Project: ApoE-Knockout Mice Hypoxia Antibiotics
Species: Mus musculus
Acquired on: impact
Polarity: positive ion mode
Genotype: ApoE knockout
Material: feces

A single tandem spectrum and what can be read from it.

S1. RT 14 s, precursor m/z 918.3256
138.0560:45 [C7H8NO2+];163.0597:25 [C6H11O5+];168.0650:52 [C8H10NO3+];186.0757:64 [C8H12NO4+];204.0874:100 [C8H14NO5+];274.0941:46 [C11H16NO7+];275.0954:22;292.1000:25;366.1364:62 [C21H20NO5+];528.1929:34 [C20H34NO15+]
Result: Tentative composition C40H56NO23+. (p = 0.56)
